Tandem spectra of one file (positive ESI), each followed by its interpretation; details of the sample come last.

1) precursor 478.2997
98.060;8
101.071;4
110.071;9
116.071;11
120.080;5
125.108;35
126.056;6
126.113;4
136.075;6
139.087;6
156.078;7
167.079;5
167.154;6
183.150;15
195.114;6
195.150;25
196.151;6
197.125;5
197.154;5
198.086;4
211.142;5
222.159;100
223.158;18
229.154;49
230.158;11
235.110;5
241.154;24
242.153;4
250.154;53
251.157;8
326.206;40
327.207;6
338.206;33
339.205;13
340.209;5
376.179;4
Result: Ion C24H40N5O5+, likely [M+H]+ of C24H39N5O5; structure open. Likely class: Polypeptides. Retention time: 265 s.
Assigned peaks: 98.060 C5H8NO+; 101.071 C4H9N2O+; 110.071 C5H8N3+; 116.071 C5H10NO2+; 120.080 C8H10N+; 125.108 C7H13N2+; 126.056 C6H8NO2+; 136.075 C8H10NO+; 139.087 C7H11N2O+; 156.078 C6H10N3O2+; 167.154 C10H19N2+; 183.150 C10H19N2O+; 195.114 C10H15N2O2+; 195.150 C11H19N2O+; 197.125 C5H17N4O4+; 198.086 C8H12N3O3+; 211.142 C6H19N4O4+; 222.159 C12H20N3O+; 229.154 C11H21N2O3+; 241.154 C12H21N2O3+; 242.153 C16H20NO+; 326.206 C16H28N3O4+; 338.206 C17H28N3O4+

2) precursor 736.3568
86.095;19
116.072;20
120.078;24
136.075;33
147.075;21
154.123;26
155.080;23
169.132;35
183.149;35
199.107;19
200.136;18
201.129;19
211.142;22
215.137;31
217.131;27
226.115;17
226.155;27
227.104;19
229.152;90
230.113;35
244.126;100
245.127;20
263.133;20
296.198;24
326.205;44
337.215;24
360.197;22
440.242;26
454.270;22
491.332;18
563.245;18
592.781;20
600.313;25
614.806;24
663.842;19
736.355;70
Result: Ion C38H50N5O10+, likely [M+H]+ of C38H49N5O10; structure open. This scan alone may not settle the call. Retention time: 267 s.
Assigned peaks: 86.095 C5H12N+; 116.072 C5H10NO2+; 136.075 C8H10NO+; 154.123 C9H16NO+; 183.149 C10H19N2O+; 199.107 C9H15N2O3+; 201.129 C14H17O+; 226.115 C5H16N5O5+; 226.155 C11H20N3O2+; 227.104 C10H15N2O4+; 230.113 C9H16N3O4+; 244.126 C5H18N5O6+; 263.133 C9H19N4O5+; 736.355 precursor

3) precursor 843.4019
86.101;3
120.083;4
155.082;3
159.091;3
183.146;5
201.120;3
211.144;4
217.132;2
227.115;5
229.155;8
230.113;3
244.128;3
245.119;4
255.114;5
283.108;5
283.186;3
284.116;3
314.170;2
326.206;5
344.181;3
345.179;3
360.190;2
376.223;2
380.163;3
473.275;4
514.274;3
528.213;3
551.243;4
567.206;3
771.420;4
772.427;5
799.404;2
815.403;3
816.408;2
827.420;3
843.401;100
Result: Ion formula probably C41H56N8NaO10+. Another ion of the same compound would help confirm this. Retention time: 268 s.
Assigned peaks: 120.083 C8H10N+; 183.146 C8H20N2NaO+; 815.403 C40H56N8NaO9+; 843.401 precursor

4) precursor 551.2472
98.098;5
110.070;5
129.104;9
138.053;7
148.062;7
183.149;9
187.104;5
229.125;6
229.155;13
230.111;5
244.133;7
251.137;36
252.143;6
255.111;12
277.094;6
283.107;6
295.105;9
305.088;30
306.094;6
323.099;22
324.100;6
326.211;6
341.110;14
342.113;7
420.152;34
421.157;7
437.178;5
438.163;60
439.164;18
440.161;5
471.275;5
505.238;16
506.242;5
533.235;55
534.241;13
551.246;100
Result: Ion C27H36N4NaO7+, likely [M+Na]+ of C27H36N4O7; structure open. This scan alone may not settle the call. Retention time: 269 s.
Assigned peaks: 98.098 C6H12N+; 129.104 C6H13N2O+; 148.062 C5H10NO4+; 183.149 C10H19N2O+; 187.104 C6H16N2NaO3+; 230.111 C7H17N3NaO4+; 420.152 C21H23N3NaO5+; 505.238 C26H34N4NaO5+; 533.235 C27H34N4NaO6+; 551.246 precursor

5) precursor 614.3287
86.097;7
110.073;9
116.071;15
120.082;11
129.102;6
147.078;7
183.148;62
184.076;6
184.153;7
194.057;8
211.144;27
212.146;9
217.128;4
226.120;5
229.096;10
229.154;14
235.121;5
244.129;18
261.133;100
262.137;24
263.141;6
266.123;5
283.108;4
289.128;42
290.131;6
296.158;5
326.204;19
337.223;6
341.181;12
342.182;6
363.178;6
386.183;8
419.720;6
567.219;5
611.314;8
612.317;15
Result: Ion formula probably C30H44N7O7+. Retention time: 270 s.
Assigned peaks: 86.097 C5H12N+; 116.071 C5H10NO2+; 120.082 C8H10N+; 129.102 C6H13N2O+; 147.078 C5H11N2O3+; 183.148 C10H19N2O+; 184.076 C12H10NO+; 194.057 C8H8N3O3+; 211.144 C11H19N2O2+; 226.120 C10H16N3O3+; 229.096 C13H13N2O2+; 229.154 C11H21N2O3+; 283.108 C16H15N2O3+

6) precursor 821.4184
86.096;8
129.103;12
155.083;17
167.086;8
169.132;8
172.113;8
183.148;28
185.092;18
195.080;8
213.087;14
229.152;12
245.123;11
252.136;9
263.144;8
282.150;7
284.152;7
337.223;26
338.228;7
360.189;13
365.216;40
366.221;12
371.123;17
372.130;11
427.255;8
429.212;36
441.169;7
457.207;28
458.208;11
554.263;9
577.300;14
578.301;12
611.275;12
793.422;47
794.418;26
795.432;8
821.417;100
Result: Ion C41H57N8O10+, likely [M+H]+ of C41H56N8O10; structure open. Retention time: 271 s.
Assigned peaks: 86.096 C5H12N+; 129.103 C6H13N2O+; 155.083 C7H11N2O2+; 167.086 C13H11+; 172.113 C12H14N+; 185.092 C8H13N2O3+; 195.080 C14H11O+; 793.422 C40H57N8O9+; 794.418 C40H56N7O10+; 821.417 precursor

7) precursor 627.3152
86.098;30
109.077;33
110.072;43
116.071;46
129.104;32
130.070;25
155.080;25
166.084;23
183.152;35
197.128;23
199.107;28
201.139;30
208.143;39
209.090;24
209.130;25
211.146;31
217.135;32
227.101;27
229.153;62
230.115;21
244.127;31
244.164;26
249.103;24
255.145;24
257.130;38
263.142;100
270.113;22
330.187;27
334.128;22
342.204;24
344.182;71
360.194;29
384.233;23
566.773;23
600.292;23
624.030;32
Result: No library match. No confident formula. By mass alone: 129.104 C6H13N2O+, 116.071 C5H10NO2+, 109.077 C6H9N2+, 86.098 C5H12N+. Often a marker: 86.098 (leucine or isoleucine immonium); isomers are possible. Retention time: 273 s.

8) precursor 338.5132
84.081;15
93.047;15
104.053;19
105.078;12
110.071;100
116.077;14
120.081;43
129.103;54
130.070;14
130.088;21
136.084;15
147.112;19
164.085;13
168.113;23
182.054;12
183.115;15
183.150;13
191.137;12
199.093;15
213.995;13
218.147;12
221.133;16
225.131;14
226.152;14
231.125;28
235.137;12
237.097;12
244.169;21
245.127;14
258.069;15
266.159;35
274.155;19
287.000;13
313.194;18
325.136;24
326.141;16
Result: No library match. No confident formula. By mass alone: 84.081 C5H10N+. Often a marker: 84.081 (lysine or pipecolate immonium); isomers are possible. Retention time: 274 s.

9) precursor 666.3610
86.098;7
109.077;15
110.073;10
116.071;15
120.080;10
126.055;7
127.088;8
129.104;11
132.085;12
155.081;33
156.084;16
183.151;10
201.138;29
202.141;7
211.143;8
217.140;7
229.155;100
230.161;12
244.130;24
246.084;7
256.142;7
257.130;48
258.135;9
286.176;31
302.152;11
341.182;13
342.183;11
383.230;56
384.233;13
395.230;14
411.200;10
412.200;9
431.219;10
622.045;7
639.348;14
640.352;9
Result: Ion C34H48N7O7+, likely [M+H]+ of C34H47N7O7; structure open. Retention time: 276 s.
Assigned peaks: 86.098 C5H12N+; 109.077 C6H9N2+; 116.071 C5H10NO2+; 120.080 C8H10N+; 126.055 C6H8NO2+; 127.088 C6H11N2O+; 129.104 C6H13N2O+; 155.081 C7H11N2O2+; 183.151 C10H19N2O+; 201.138 C13H17N2+; 217.140 C7H17N6O2+; 229.155 C11H21N2O3+; 230.161 C9H20N5O2+; 246.084 C7H12N5O5+; 257.130 C15H17N2O2+; 639.348 C33H47N6O7+; 640.352 C32H46N7O7+

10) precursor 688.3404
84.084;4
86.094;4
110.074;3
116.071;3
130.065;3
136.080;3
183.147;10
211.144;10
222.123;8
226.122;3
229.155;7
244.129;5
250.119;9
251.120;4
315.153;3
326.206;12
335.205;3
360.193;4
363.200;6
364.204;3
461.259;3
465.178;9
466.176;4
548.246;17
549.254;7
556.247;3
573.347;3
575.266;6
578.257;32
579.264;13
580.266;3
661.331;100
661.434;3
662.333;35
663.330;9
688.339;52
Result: Ion C34H47N7NaO7+, likely [M+Na]+ of C34H47N7O7; structure open. Another ion of the same compound would help confirm this. Retention time: 279 s.
Assigned peaks: 661.331 C33H46N6NaO7+; 688.339 precursor

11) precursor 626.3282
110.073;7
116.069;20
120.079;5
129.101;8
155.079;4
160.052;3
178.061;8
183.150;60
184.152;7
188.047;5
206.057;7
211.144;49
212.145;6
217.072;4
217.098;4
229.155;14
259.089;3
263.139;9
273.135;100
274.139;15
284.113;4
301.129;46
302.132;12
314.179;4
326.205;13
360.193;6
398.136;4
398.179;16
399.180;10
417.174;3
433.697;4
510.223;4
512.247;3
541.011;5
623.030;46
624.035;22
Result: Ion C31H44N7O7+, likely [M+H]+ of C31H43N7O7; structure open. Retention time: 284 s.
Assigned peaks: 129.101 C6H13N2O+; 178.061 C8H8N3O2+; 183.150 C10H19N2O+; 188.047 C9H6N3O2+; 206.057 C9H8N3O3+; 211.144 C11H19N2O2+; 229.155 C11H21N2O3+; 263.139 C14H19N2O3+

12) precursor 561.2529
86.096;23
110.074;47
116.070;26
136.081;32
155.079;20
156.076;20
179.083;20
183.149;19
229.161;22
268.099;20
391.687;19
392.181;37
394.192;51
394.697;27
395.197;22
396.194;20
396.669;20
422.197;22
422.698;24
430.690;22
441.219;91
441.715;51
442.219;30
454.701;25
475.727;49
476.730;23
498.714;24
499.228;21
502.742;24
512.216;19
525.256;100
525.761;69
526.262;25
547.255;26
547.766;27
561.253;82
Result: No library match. No confident formula. By mass alone: 116.070 C5H10NO2+, 86.096 C5H12N+. Often a marker: 86.096 (leucine or isoleucine immonium); isomers are possible. Retention time: 284 s.

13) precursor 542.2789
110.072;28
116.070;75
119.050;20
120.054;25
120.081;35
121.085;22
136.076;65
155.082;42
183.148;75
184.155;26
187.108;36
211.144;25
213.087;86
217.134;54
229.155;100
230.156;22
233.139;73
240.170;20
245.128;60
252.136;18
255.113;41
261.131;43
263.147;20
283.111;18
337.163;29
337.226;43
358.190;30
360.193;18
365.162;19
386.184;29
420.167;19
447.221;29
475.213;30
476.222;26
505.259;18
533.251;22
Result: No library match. No confident formula. By mass alone: 121.085 C5H13O3+, 116.070 C5H10NO2+. Retention time: 285 s.

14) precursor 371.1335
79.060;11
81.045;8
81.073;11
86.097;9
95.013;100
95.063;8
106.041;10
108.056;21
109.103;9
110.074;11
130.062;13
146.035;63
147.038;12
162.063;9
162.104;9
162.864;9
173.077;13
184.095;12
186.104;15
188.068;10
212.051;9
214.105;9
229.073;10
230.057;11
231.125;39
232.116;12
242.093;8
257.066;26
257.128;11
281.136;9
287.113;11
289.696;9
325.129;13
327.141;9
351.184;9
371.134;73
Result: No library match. No confident formula. Precursor loses CH2O2 to 325.129. By mass alone: 109.103 C8H13+, 86.097 C5H12N+. Retention time: 288 s.

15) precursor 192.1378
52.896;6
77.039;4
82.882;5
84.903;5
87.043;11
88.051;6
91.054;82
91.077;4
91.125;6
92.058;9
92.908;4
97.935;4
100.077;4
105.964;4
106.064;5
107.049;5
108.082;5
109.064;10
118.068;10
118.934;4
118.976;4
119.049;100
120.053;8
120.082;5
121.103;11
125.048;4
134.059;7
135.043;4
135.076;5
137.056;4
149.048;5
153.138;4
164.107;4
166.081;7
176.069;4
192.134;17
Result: Composition C12H18NO+; not identified further. This scan alone may not settle the call. Retention time: 289 s.
Assigned peaks: 77.039 C6H5+; 91.054 C7H7+; 100.077 C5H10NO+; 106.064 C7H8N+; 107.049 C7H7O+; 108.082 C7H10N+; 109.064 C7H9O+; 119.049 C8H7O+; 120.082 C8H10N+; 134.059 C8H8NO+; 164.107 C10H14NO+

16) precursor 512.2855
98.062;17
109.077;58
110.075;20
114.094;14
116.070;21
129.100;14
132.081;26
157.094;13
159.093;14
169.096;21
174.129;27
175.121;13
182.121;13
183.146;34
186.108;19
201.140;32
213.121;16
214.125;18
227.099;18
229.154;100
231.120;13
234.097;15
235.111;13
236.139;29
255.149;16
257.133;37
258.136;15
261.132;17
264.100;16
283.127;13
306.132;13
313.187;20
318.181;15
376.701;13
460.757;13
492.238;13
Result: Ion formula probably C27H38N5O5+. This scan alone may not settle the call. Retention time: 289 s.
Assigned peaks: 98.062 C5H8NO+; 109.077 C6H9N2+; 116.070 C5H10NO2+; 132.081 C9H10N+; 159.093 C10H11N2+; 174.129 C12H16N+; 201.140 C13H17N2+; 213.121 C5H17N4O5+; 214.125 C14H16NO+; 229.154 C11H21N2O3+; 231.120 C18H15+; 234.097 C10H12N5O2+; 236.139 C12H18N3O2+; 255.149 C16H19N2O+; 257.133 C20H17+; 283.127 C13H19N2O5+; 313.187 C14H25N4O4+

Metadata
Source given for the study: environmental samples
Acquired on: maXis
Study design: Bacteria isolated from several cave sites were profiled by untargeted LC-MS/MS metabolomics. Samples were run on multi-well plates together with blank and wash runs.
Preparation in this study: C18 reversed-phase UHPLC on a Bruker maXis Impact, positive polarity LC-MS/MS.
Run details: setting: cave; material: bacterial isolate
Data set: Cave Bacteria Metabolic Profiling
Repository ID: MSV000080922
